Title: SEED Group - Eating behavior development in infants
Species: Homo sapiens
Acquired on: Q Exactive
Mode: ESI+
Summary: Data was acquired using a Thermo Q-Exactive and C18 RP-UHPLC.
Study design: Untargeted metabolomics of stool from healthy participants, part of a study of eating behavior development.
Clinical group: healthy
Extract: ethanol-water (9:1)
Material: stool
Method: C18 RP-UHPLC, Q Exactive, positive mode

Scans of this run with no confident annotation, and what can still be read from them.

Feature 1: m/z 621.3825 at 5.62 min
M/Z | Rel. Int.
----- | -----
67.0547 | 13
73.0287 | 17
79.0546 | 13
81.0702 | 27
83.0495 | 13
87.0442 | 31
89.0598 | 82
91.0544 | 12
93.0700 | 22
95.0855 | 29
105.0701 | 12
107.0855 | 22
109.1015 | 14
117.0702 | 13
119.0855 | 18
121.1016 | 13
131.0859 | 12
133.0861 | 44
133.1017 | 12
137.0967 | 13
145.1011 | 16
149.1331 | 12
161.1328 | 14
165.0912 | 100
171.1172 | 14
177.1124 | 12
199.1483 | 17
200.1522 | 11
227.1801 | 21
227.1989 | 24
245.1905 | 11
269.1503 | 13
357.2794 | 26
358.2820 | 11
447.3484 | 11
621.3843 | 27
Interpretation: [M+Na]+ of C29H58O12; best candidate, uncertain: CCCCCCCCC(=O)OCCOCCOCCOCCOCCOCCOCCOCCOCCOCCO. This ion alone may not settle the call. (p = 0.53).
Peaks:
- 621.3843: C29H58NaO12+ (precursor)
- 447.3484: C28H47O4+
- 245.1905: C17H25O+
- 227.1801: C17H23+
- 199.1483: C15H19+
- 177.1124: C8H17O4+
- 171.1172: C13H15+
- 165.0912: C10H13O2+
- 161.1328: C12H17+
- 149.1331: C11H17+
- 145.1011: C11H13+
- 137.0967: C9H13O+
- 131.0859: C10H11+
- 121.1016: C9H13+
- 119.0855: C9H11+
- 117.0702: C9H9+
- 109.1015: C8H13+
- 107.0855: C8H11+
- 105.0701: C8H9+
- 95.0855: C7H11+
- 93.0700: C7H9+
- 91.0544: C7H7+
- 89.0598: C4H9O2+
- 87.0442: C4H7O2+
- 83.0495: C5H7O+
- 81.0702: C6H9+
- 79.0546: C6H7+
- 73.0287: C3H5O2+
- 67.0547: C5H7+

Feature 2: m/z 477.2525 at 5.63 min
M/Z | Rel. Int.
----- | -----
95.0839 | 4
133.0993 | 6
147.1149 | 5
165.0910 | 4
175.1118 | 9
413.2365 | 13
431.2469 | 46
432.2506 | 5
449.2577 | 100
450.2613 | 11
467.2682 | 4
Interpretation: Precursor loses CO to 449.2577, CH2O2 to 431.2469, CH2O2 + H2O to 413.2365.

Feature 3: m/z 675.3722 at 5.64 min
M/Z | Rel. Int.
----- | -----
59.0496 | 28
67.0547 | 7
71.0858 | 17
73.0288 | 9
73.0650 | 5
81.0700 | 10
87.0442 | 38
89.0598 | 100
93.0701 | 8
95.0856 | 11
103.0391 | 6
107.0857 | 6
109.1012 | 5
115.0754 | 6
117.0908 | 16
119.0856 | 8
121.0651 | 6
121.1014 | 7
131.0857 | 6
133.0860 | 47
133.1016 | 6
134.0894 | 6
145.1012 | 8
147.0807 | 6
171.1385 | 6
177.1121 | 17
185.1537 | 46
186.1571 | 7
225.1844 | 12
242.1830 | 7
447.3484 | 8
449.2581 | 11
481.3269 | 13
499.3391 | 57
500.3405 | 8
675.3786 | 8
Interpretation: Tentative composition C35H56NaO11+. (p = 0.60).
Peaks:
- 675.3786: C35H56NaO11+ (precursor)
- 499.3391: C29H48NaO5+
- 481.3269: C29H46NaO4+
- 447.3484: C28H47O4+
- 225.1844: C14H25O2+
- 185.1537: C11H21O2+
- 177.1121: C8H17O4+
- 171.1385: C10H19O2+
- 147.0807: C10H11O+
- 145.1012: C11H13+
- 131.0857: C10H11+
- 121.1014: C9H13+
- 121.0651: C8H9O+
- 119.0856: C9H11+
- 117.0908: C6H13O2+
- 115.0754: C6H11O2+
- 109.1012: C8H13+
- 107.0857: C8H11+
- 103.0391: C4H7O3+
- 95.0856: C7H11+
- 93.0701: C7H9+
- 89.0598: C4H9O2+
- 87.0442: C4H7O2+
- 81.0700: C6H9+
- 73.0650: C4H9O+
- 73.0288: C3H5O2+
- 71.0858: C5H11+
- 67.0547: C5H7+
- 59.0496: C3H7O+

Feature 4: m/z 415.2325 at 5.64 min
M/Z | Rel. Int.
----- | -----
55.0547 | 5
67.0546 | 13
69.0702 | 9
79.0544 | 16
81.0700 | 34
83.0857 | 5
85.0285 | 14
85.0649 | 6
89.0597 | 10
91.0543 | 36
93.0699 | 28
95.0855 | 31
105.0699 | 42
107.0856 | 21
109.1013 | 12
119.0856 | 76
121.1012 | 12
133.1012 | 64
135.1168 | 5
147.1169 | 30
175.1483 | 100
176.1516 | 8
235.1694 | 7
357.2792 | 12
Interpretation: C21H35O8+; most likely C21H34O8 as [M+H]+. No structure assigned. (p = 0.87).
Possible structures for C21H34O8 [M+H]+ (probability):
- CC(=O)OC(C)C=CC1=C(C)CC(OC2OC(CO)C(O)C(O)C2O)CC1(C)C (in silico) (0.11)
- none of these (0.89)
Peaks:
- 235.1694: C15H23O2+
- 175.1483: C13H19+
- 147.1169: C11H15+
- 135.1168: C10H15+
- 121.1012: C9H13+
- 119.0856: C9H11+
- 109.1013: C8H13+
- 107.0856: C8H11+
- 105.0699: C8H9+
- 95.0855: C7H11+
- 93.0699: C7H9+
- 91.0543: C7H7+
- 89.0597: C4H9O2+
- 85.0649: C5H9O+
- 85.0285: C4H5O2+
- 83.0857: C6H11+
- 81.0700: C6H9+
- 79.0544: C6H7+
- 69.0702: C5H9+
- 67.0546: C5H7+
- 55.0547: C4H7+

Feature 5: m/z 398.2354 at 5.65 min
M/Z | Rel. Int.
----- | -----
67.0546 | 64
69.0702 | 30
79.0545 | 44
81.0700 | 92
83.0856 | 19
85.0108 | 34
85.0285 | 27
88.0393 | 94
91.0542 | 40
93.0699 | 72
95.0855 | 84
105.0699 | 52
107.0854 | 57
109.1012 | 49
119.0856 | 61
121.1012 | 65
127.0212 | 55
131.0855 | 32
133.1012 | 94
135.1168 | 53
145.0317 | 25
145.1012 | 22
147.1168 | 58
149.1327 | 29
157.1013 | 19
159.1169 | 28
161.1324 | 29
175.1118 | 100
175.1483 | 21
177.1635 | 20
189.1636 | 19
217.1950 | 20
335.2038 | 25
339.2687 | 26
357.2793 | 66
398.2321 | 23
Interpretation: C21H36NO4S+; most likely C21H35NO4S as [M+H]+. No structure assigned. (p = 0.77).
Peaks:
- 398.2321: C21H36NO4S+ (precursor)
- 335.2038: C20H31O2S+
- 217.1950: C16H25+
- 189.1636: C14H21+
- 177.1635: C13H21+
- 175.1483: C13H19+
- 175.1118: C12H15O+
- 161.1324: C12H17+
- 159.1169: C12H15+
- 157.1013: C12H13+
- 149.1327: C11H17+
- 147.1168: C11H15+
- 145.1012: C11H13+
- 145.0317: C6H9O2S+
- 135.1168: C10H15+
- 131.0855: C10H11+
- 127.0212: C6H7OS+
- 121.1012: C9H13+
- 119.0856: C9H11+
- 109.1012: C8H13+
- 107.0854: C8H11+
- 105.0699: C8H9+
- 95.0855: C7H11+
- 93.0699: C7H9+
- 91.0542: C7H7+
- 88.0393: C3H6NO2+
- 85.0285: C4H5O2+
- 85.0108: C4H5S+
- 83.0856: C6H11+
- 81.0700: C6H9+
- 79.0545: C6H7+
- 69.0702: C5H9+
- 67.0546: C5H7+

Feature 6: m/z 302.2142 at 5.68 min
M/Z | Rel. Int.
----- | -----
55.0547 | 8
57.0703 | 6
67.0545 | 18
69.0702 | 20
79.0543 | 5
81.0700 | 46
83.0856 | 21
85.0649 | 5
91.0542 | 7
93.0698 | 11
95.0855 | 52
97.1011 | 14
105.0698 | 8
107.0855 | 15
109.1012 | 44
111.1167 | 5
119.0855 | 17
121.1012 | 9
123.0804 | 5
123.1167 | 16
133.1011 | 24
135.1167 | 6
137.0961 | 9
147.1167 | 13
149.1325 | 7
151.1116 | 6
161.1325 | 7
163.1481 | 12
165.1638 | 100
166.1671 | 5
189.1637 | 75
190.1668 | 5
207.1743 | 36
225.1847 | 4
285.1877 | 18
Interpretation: Tentative composition C16H32NO2S+. (p = 0.81).
Peaks:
- 285.1877: C16H29O2S+
- 225.1847: C14H25O2+
- 207.1743: C14H23O+
- 189.1637: C14H21+
- 165.1638: C12H21+
- 163.1481: C12H19+
- 161.1325: C12H17+
- 151.1116: C10H15O+
- 149.1325: C11H17+
- 147.1167: C11H15+
- 137.0961: C9H13O+
- 135.1167: C10H15+
- 123.1167: C9H15+
- 123.0804: C8H11O+
- 121.1012: C9H13+
- 119.0855: C9H11+
- 111.1167: C8H15+
- 109.1012: C8H13+
- 107.0855: C8H11+
- 105.0698: C8H9+
- 97.1011: C7H13+
- 95.0855: C7H11+
- 93.0698: C7H9+
- 91.0542: C7H7+
- 85.0649: C5H9O+
- 83.0856: C6H11+
- 81.0700: C6H9+
- 79.0543: C6H7+
- 69.0702: C5H9+
- 67.0545: C5H7+
- 57.0703: C4H9+
- 55.0547: C4H7+

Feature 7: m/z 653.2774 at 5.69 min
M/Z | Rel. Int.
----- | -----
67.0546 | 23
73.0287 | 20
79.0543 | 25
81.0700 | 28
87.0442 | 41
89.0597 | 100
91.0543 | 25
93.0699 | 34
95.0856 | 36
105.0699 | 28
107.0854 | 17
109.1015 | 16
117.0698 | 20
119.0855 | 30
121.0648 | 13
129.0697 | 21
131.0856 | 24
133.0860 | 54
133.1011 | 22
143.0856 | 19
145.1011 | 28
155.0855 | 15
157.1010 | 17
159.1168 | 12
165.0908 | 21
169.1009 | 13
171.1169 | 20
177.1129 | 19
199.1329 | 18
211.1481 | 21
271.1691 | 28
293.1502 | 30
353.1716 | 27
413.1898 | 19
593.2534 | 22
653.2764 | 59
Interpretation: Low-mass fragments fit 171.1169 C13H15+, 169.1009 C13H13+, 159.1168 C12H15+, 157.1010 C12H13+, 155.0855 C12H11+, 145.1011 C11H13+, 143.0856 C11H11+, 131.0856 C10H11+, 129.0697 C10H9+, 121.0648 C8H9O+, 119.0855 C9H11+, 117.0698 C9H9+, 109.1015 C8H13+, 107.0854 C8H11+, 105.0699 C8H9+, 95.0856 C7H11+, 93.0699 C7H9+, 91.0543 C7H7+, 89.0597 C4H9O2+, 87.0442 C4H7O2+, 81.0700 C6H9+, 79.0543 C6H7+, 73.0287 C3H5O2+, 67.0546 C5H7+. Often a marker: 91.0543 (benzyl or tropylium), 89.0597 (polyethylene glycol unit); isomers are possible. Candidate ion formulas, none certain: C27H45N2O16+ 0.23.

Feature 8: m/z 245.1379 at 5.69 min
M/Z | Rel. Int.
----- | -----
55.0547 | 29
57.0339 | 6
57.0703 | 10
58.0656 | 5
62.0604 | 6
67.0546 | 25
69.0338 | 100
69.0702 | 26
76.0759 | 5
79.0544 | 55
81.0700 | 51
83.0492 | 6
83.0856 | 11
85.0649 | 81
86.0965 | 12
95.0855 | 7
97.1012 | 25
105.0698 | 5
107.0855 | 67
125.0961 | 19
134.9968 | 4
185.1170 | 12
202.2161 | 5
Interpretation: Precursor loses C2H4O2 to 185.1170, C6H10O5 to 83.0856. Low-mass fragments fit 125.0961 C8H13O+, 107.0855 C8H11+, 97.1012 C7H13+, 95.0855 C7H11+, 86.0965 C5H12N+, 85.0649 C5H9O+, 83.0856 C6H11+, 83.0492 C5H7O+, 81.0700 C6H9+, 79.0544 C6H7+, 69.0702 C5H9+, 69.0338 C4H5O+, 67.0546 C5H7+, 62.0604 C2H8NO+, 57.0703 C4H9+, 57.0339 C3H5O+, 55.0547 C4H7+.

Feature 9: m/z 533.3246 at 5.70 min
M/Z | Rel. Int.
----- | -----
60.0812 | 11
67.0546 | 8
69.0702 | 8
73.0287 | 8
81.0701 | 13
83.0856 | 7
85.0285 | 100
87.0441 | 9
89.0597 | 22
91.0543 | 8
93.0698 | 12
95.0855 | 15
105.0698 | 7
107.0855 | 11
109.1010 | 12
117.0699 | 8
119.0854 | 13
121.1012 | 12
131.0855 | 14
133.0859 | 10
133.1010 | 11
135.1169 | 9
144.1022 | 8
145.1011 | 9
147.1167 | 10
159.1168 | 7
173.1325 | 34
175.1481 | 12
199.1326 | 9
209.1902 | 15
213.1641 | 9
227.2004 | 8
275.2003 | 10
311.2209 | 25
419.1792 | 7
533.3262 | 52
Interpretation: Tentative composition C26H49N2O7S+. This scan alone may not settle the call. (p = 0.70).
Peaks:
- 533.3262: C26H49N2O7S+ (precursor)
- 311.2209: C18H31O4+
- 275.2003: C18H27O2+
- 227.2004: C14H27O2+
- 213.1641: C16H21+
- 209.1902: C14H25O+
- 199.1326: C11H19O3+
- 175.1481: C13H19+
- 173.1325: C13H17+
- 159.1168: C12H15+
- 147.1167: C11H15+
- 145.1011: C11H13+
- 144.1022: C7H14NO2+
- 135.1169: C10H15+
- 131.0855: C10H11+
- 121.1012: C9H13+
- 119.0854: C9H11+
- 117.0699: C9H9+
- 109.1010: C8H13+
- 107.0855: C8H11+
- 105.0698: C8H9+
- 95.0855: C7H11+
- 93.0698: C7H9+
- 91.0543: C7H7+
- 87.0441: C4H7O2+
- 85.0285: C4H5O2+
- 83.0856: C6H11+
- 81.0701: C6H9+
- 73.0287: C3H5O2+
- 69.0702: C5H9+
- 67.0546: C5H7+
- 60.0812: C3H10N+

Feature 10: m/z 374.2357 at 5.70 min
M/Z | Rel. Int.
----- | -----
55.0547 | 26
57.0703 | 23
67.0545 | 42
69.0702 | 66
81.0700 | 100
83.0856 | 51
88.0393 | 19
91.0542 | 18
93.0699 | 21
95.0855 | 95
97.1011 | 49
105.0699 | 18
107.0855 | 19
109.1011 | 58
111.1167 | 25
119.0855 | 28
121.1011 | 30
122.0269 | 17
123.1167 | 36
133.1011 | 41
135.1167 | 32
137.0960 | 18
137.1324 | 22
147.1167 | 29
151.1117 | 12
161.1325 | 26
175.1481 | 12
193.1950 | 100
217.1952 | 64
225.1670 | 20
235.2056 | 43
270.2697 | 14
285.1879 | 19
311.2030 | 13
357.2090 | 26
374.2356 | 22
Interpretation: C19H36NO4S+; most likely C19H35NO4S as [M+H]+. No structure assigned. (p = 0.82).
Possible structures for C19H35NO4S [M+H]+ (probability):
- CCCCCCC=CCCCCCC(CC(=O)O)SCC(N)C(=O)O (in silico) (0.10)
- none of these (0.90)
Peaks:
- 374.2356: C19H36NO4S+ (precursor)
- 357.2090: C19H33O4S+
- 311.2030: C18H31O2S+
- 285.1879: C16H29O2S+
- 235.2056: C16H27O+
- 225.1670: C14H25S+
- 217.1952: C16H25+
- 193.1950: C14H25+
- 175.1481: C13H19+
- 161.1325: C12H17+
- 151.1117: C10H15O+
- 147.1167: C11H15+
- 137.1324: C10H17+
- 137.0960: C9H13O+
- 135.1167: C10H15+
- 123.1167: C9H15+
- 122.0269: C3H8NO2S+
- 121.1011: C9H13+
- 119.0855: C9H11+
- 111.1167: C8H15+
- 109.1011: C8H13+
- 107.0855: C8H11+
- 105.0699: C8H9+
- 97.1011: C7H13+
- 95.0855: C7H11+
- 93.0699: C7H9+
- 91.0542: C7H7+
- 88.0393: C3H6NO2+
- 83.0856: C6H11+
- 81.0700: C6H9+
- 69.0702: C5H9+
- 67.0545: C5H7+
- 57.0703: C4H9+
- 55.0547: C4H7+

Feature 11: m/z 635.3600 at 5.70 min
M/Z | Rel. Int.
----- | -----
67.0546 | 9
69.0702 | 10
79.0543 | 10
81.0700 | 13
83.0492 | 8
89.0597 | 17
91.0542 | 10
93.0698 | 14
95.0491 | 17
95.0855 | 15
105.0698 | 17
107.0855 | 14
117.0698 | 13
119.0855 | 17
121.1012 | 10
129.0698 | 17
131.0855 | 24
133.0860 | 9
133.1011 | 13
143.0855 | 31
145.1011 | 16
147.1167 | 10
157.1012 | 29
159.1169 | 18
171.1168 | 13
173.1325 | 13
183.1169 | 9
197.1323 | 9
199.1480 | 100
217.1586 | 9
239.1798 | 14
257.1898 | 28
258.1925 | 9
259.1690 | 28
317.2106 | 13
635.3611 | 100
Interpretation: C29H56NaO13+; most likely C29H56O13 as [M+Na]+. No structure assigned. This ion alone may not settle the call. (p = 0.83).
Peaks:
- 635.3611: C29H56NaO13+ (precursor)
- 317.2106: C20H29O3+
- 259.1690: C17H23O2+
- 257.1898: C18H25O+
- 239.1798: C18H23+
- 217.1586: C15H21O+
- 199.1480: C15H19+
- 197.1323: C15H17+
- 183.1169: C14H15+
- 173.1325: C13H17+
- 171.1168: C13H15+
- 159.1169: C12H15+
- 157.1012: C12H13+
- 147.1167: C11H15+
- 145.1011: C11H13+
- 143.0855: C11H11+
- 131.0855: C10H11+
- 129.0698: C10H9+
- 121.1012: C9H13+
- 119.0855: C9H11+
- 117.0698: C9H9+
- 107.0855: C8H11+
- 105.0698: C8H9+
- 95.0855: C7H11+
- 95.0491: C6H7O+
- 93.0698: C7H9+
- 91.0542: C7H7+
- 89.0597: C4H9O2+
- 83.0492: C5H7O+
- 81.0700: C6H9+
- 79.0543: C6H7+
- 69.0702: C5H9+
- 67.0546: C5H7+

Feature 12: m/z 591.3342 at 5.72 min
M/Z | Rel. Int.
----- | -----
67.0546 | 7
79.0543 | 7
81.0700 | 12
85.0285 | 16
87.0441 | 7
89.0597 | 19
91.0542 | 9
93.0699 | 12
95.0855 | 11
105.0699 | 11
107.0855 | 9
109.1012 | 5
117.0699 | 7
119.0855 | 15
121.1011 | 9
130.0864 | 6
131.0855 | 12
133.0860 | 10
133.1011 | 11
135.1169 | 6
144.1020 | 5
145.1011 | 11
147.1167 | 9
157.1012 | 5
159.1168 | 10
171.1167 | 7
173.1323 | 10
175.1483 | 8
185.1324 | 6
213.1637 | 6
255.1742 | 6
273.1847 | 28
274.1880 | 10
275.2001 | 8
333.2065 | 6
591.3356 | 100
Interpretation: C27H52NaO12+; most likely C27H52O12 as [M+Na]+. No structure assigned. This ion alone may not settle the call. (p = 0.84).
Peaks:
- 591.3356: C27H52NaO12+ (precursor)
- 275.2001: C18H27O2+
- 273.1847: C18H25O2+
- 255.1742: C18H23O+
- 213.1637: C16H21+
- 185.1324: C14H17+
- 175.1483: C13H19+
- 173.1323: C13H17+
- 171.1167: C13H15+
- 159.1168: C12H15+
- 157.1012: C12H13+
- 147.1167: C11H15+
- 145.1011: C11H13+
- 135.1169: C10H15+
- 131.0855: C10H11+
- 121.1011: C9H13+
- 119.0855: C9H11+
- 117.0699: C9H9+
- 109.1012: C8H13+
- 107.0855: C8H11+
- 105.0699: C8H9+
- 95.0855: C7H11+
- 93.0699: C7H9+
- 91.0542: C7H7+
- 89.0597: C4H9O2+
- 87.0441: C4H7O2+
- 85.0285: C4H5O2+
- 81.0700: C6H9+
- 79.0543: C6H7+
- 67.0546: C5H7+

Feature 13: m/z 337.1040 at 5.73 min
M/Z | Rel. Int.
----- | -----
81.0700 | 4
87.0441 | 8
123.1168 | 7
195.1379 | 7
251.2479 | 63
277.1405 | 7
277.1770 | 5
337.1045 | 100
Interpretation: Ion formula C18H18NaO5+; adduct and structure open. This ion alone may not settle the call.

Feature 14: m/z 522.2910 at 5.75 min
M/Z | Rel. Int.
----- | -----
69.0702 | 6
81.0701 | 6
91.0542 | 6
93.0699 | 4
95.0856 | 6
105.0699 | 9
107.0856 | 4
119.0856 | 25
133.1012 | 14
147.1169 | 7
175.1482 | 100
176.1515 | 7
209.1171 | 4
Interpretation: C24H44NO11+; most likely C24H40O11 as [M+NH4]+. No structure assigned. (p = 0.77).
Peaks:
- 209.1171: C12H17O3+
- 175.1482: C13H19+
- 147.1169: C11H15+
- 119.0856: C9H11+
- 107.0856: C8H11+
- 105.0699: C8H9+
- 95.0856: C7H11+
- 93.0699: C7H9+
- 91.0542: C7H7+
- 81.0701: C6H9+
- 69.0702: C5H9+

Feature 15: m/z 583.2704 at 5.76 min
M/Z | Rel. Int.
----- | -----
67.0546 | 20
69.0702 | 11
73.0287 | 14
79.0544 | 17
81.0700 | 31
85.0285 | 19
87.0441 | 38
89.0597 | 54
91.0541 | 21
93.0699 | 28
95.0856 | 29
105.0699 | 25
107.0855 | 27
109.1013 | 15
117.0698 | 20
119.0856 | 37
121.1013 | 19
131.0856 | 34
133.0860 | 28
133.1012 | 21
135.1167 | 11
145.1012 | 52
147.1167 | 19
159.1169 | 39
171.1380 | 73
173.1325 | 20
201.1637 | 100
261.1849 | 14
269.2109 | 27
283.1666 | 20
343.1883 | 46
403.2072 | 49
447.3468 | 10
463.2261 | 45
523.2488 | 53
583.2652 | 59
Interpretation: Precursor loses C2H4O2 to 523.2488, C6H12O6 to 403.2072. Low-mass fragments fit 173.1325 C13H17+, 159.1169 C12H15+, 147.1167 C11H15+, 145.1012 C11H13+, 135.1167 C10H15+, 131.0856 C10H11+, 121.1013 C9H13+, 119.0856 C9H11+, 117.0698 C9H9+, 109.1013 C8H13+, 107.0855 C8H11+, 105.0699 C8H9+, 95.0856 C7H11+, 93.0699 C7H9+, 91.0541 C7H7+, 89.0597 C4H9O2+, 87.0441 C4H7O2+, 85.0285 C4H5O2+, 81.0700 C6H9+, 79.0544 C6H7+, 73.0287 C3H5O2+, 69.0702 C5H9+, 67.0546 C5H7+. Often a marker: 91.0541 (benzyl or tropylium), 89.0597 (polyethylene glycol unit); isomers are possible.

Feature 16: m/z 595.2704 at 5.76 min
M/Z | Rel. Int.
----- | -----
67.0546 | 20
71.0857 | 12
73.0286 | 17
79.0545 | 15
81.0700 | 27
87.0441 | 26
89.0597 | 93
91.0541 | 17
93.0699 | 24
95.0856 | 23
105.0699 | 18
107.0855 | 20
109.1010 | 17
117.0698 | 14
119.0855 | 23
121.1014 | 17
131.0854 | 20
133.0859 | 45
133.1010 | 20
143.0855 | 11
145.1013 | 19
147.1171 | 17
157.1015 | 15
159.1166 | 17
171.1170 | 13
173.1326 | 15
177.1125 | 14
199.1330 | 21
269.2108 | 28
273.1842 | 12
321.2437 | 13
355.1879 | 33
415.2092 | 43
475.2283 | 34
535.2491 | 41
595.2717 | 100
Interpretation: Precursor loses C2H4O2 to 535.2491, C6H12O6 to 415.2092. Low-mass fragments fit 173.1326 C13H17+, 171.1170 C13H15+, 159.1166 C12H15+, 157.1015 C12H13+, 147.1171 C11H15+, 145.1013 C11H13+, 143.0855 C11H11+, 131.0854 C10H11+, 121.1014 C9H13+, 119.0855 C9H11+, 117.0698 C9H9+, 109.1010 C8H13+, 107.0855 C8H11+, 105.0699 C8H9+, 95.0856 C7H11+, 93.0699 C7H9+, 91.0541 C7H7+, 89.0597 C4H9O2+, 87.0441 C4H7O2+, 81.0700 C6H9+, 79.0545 C6H7+, 73.0286 C3H5O2+, 71.0857 C5H11+, 67.0546 C5H7+. Often a marker: 91.0541 (benzyl or tropylium), 89.0597 (polyethylene glycol unit); isomers are possible. Candidate ion formulas, none certain: C25H43N2O14+ 0.44.
